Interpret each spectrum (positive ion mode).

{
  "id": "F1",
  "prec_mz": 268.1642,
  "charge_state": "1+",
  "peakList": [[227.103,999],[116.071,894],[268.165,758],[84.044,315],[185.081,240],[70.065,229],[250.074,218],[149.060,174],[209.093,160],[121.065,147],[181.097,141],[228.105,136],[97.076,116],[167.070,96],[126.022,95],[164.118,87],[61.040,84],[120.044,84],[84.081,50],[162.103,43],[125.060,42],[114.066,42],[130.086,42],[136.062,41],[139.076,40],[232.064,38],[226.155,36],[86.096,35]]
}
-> Fragments with one fitting formula: 164.118 C9H14N3+, 116.071 C5H10NO2+, 97.076 C5H9N2+, 84.044 C4H6NO+, 70.065 C4H8N+. Often a marker: 84.044 (glutamate or glutamine fragment), 70.065 (proline immonium); isomers are possible. No formula scored well. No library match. It comes off at 0.6 min.

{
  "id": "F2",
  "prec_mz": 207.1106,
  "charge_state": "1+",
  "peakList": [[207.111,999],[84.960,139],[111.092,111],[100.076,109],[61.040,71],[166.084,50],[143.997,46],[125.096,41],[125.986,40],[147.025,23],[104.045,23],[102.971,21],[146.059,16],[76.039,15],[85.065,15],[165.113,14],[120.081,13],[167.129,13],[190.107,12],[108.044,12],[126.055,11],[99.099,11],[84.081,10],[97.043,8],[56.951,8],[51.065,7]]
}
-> Likely formula C9H16N2O2 ([M+Na]+, ion C9H16N2NaO2+). Another ion of the same compound would help confirm this. Estimated probability 0.75. It comes off at 0.6 min.

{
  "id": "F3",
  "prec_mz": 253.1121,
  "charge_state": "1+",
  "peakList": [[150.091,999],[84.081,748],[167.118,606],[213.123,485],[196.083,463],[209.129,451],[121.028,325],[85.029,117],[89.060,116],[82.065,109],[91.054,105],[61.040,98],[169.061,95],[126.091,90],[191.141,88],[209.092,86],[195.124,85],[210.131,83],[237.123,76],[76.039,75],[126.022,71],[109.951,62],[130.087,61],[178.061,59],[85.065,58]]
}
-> Fragments with one fitting formula: 89.060 C4H9O2+, 85.065 C5H9O+, 84.081 C5H10N+, 82.065 C5H8N+. Often a marker: 84.081 (lysine or pipecolate immonium); isomers are possible. No formula scored well. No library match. It comes off at 0.6 min.

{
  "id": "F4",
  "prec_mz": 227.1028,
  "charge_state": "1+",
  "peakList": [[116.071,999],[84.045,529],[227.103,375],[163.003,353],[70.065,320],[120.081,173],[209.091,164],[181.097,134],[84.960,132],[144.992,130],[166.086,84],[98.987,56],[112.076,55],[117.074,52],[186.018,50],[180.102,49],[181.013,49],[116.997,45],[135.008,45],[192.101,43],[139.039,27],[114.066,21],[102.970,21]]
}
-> Neutral losses: H2O to 209.091, CH2O2 to 181.097. Tentatively PyroGlu-Pro, O=C1CCC(C(=O)N2CCCC2C(=O)O)N1 or a related isomer (C10H14N2O4, [M+H]+). Likely class: Carboxylic acids and derivatives. Estimated probability 0.54. It comes off at 0.6 min.
Chance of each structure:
PyroGlu-Pro, O=C1CCC(C(=O)N2CCCC2C(=O)O)N1 as [M+H]+ 0.54
Glu-Pro, NC(CCC(=O)O)C(=O)N1CCCC1C(=O)O as [M+H-H2O]+ 0.06
other 0.40

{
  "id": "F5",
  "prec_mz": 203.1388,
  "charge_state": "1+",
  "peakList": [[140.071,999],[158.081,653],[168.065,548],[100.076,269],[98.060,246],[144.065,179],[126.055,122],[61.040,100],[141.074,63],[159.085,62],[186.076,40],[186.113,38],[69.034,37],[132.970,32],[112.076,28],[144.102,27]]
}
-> Neutral losses: C2H7N to 158.081, C3H9N to 144.065. Likely formula C9H15NO3 ([M+NH4]+, ion C9H19N2O3+). Estimated probability 0.75. It comes off at 0.5 min.

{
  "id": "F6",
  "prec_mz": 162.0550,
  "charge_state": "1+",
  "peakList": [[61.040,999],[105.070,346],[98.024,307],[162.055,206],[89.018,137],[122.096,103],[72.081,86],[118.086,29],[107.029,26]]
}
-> Best ion formula, uncertain: C9H8NO2+. Another ion of the same compound would help confirm this. Some main peaks are unassigned, so the spectrum may be mixed. It comes off at 0.7 min.

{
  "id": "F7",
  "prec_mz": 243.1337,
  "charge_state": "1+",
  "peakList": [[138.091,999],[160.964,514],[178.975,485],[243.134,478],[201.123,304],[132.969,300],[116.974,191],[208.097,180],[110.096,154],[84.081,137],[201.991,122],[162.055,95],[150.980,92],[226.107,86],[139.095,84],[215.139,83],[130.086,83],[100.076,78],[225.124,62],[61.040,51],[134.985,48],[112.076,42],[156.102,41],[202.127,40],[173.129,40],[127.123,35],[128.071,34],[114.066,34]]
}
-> Neutral losses: H2O + NH3 to 208.097, C2H2O to 201.123. Tentatively Naepl, CC(=O)NC(CCCCNC=CC=O)C(=O)O (C11H18N2O4, [M+H]+). Likely class: Carboxylic acids and derivatives. Estimated probability 0.51. It comes off at 0.6 min.
Chance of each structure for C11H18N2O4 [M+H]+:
Naepl, CC(=O)NC(CCCCNC=CC=O)C(=O)O 0.51
other 0.49

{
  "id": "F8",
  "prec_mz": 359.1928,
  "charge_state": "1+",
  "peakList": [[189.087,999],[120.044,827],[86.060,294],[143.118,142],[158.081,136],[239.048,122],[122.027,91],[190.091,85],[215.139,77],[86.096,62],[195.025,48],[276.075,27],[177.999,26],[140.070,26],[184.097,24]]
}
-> Fragments with one fitting formula: 86.096 C5H12N+, 86.060 C4H8NO+. No formula scored well. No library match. It comes off at 0.5 min.

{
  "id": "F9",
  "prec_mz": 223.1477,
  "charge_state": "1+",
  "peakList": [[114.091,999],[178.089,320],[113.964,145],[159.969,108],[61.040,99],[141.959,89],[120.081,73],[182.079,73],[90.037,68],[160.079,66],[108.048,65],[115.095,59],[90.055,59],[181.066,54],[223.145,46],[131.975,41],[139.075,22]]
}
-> Neutral losses: C2H7N to 178.089. Fragments with one fitting formula: 90.055 C3H8NO2+. Formula candidates: C9H23N2O2S+, score 0.18. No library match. It comes off at 0.6 min.

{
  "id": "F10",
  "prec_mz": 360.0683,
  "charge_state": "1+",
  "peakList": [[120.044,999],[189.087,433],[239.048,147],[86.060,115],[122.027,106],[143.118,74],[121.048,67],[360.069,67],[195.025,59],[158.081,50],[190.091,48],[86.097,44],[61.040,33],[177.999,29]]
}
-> Fragments with one fitting formula: 158.081 C7H12NO3+, 86.060 C4H8NO+. Formula candidates: C13H18N3O5S2+, score 0.46. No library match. It comes off at 0.6 min.

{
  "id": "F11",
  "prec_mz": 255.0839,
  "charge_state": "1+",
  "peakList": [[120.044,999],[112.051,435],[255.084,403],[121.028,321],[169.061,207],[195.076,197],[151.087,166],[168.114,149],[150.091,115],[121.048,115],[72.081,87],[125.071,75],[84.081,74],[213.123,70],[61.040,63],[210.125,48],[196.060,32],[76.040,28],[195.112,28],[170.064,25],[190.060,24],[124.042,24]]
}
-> Ion formula C10H16NaO6+; adduct and structure open. Another ion of the same compound would help confirm this. It comes off at 0.7 min.

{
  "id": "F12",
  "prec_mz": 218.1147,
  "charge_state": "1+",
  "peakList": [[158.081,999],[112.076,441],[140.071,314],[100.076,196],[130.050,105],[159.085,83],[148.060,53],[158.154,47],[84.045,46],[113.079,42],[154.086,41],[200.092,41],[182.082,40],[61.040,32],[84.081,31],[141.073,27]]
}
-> Fragments with one fitting formula: 158.081 C7H12NO3+, 130.050 C5H8NO3+. No formula scored well. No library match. It comes off at 0.7 min.

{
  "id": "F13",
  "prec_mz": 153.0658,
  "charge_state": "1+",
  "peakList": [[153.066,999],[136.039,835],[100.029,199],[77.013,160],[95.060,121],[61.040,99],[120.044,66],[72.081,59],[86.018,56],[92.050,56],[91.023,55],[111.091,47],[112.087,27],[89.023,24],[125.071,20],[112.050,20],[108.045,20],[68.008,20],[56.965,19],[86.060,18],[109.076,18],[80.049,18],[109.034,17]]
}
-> Neutral losses: NH3 to 136.039. Tentatively N1-Methyl-4-pyridone-3-carboxamide, Cn1ccc(=O)c(C(N)=O)c1 (C7H8N2O2, [M+H]+). Estimated probability 0.57. It comes off at 0.7 min.
Chance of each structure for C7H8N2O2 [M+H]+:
N1-Methyl-4-pyridone-3-carboxamide, Cn1ccc(=O)c(C(N)=O)c1 0.57
other 0.43

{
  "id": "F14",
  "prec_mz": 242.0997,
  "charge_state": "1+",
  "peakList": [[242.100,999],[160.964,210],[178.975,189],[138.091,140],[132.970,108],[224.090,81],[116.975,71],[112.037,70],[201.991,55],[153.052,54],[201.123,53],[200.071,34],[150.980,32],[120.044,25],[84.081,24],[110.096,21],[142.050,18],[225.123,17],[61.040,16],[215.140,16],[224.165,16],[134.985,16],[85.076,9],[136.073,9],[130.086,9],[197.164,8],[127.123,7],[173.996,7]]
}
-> Neutral losses: H2O to 224.090. Ion formula C9H17NNaO5+; adduct and structure open. A better scan would help confirm this. It comes off at 0.6 min.

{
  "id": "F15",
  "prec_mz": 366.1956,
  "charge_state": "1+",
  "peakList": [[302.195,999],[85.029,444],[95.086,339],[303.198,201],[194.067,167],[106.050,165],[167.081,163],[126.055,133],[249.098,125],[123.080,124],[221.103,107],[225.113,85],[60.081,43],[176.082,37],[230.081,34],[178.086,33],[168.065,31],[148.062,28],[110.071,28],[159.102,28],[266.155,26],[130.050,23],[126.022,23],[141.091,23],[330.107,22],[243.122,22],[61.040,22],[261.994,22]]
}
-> Fragments with one fitting formula: 106.050 C3H8NO3+, 95.086 C7H11+, 85.029 C4H5O2+. Often a marker: 85.029 (the acylcarnitine marker); isomers are possible. No formula scored well. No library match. It comes off at 0.6 min.

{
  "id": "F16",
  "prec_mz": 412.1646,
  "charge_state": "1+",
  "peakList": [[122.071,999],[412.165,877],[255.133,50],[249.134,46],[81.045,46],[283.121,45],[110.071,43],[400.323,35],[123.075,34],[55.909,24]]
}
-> Main product ions: 255.133 C12H19N2O4+, 249.134 C12H17N4O2+, 122.071 C6H8N3+, 81.045 C4H5N2+. Best ion formula, uncertain: C17H26N5O5S+. Estimated probability 0.55. It comes off at 0.6 min.
Chance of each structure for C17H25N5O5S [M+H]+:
CC(=O)NC(CSC(CCO)=C(C)N(C=O)Cc1cnc(C)nc1N)C(=O)O (in silico) 0.14
other 0.86

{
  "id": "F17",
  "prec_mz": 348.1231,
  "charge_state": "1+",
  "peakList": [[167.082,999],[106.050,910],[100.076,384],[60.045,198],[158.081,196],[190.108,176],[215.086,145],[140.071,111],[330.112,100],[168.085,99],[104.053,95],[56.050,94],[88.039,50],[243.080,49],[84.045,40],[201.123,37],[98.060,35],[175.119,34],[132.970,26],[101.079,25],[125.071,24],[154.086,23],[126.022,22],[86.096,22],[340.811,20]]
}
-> Neutral losses: H2O to 330.112. Fragments with one fitting formula: 158.081 C7H12NO3+, 106.050 C3H8NO3+, 60.045 C2H6NO+, 56.050 C3H6N+. Formula candidates: C13H22N3O6S+, score 0.13. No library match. It comes off at 0.6 min.

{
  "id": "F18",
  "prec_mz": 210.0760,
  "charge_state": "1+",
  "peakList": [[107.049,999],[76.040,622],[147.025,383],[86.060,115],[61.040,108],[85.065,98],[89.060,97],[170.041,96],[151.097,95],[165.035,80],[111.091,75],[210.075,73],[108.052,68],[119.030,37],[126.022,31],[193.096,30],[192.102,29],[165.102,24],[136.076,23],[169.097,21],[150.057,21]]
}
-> Likely 4-Hydroxyphenylacetylglycine, O=C(O)CNC(=O)Cc1ccc(O)cc1 (C10H11NO4, [M+H]+). Likely class: Carboxylic acids and derivatives. Estimated probability 0.80. It comes off at 0.6 min.
Chance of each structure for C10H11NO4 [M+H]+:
4-Hydroxyphenylacetylglycine, O=C(O)CNC(=O)Cc1ccc(O)cc1 0.80
other 0.20

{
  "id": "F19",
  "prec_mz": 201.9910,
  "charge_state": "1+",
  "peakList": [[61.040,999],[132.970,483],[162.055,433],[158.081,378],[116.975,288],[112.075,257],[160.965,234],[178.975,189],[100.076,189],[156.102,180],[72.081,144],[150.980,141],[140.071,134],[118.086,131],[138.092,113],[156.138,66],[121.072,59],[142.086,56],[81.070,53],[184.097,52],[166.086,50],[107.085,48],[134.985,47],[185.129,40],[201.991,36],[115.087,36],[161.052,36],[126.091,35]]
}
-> No formula scored well. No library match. It comes off at 0.7 min.

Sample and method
Source: Rattus norvegicus
MS platform: Q Exactive
Study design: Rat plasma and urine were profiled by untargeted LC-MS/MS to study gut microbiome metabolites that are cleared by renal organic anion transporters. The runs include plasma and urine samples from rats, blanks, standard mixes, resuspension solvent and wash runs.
Preparation in this study: Thermo Q Exactive, C18 reversed-phase UHPLC, positive polarity LC-MS/MS, 5 uL injection.
Material: urine
Method: C18 RP-UHPLC, Q Exactive, positive mode
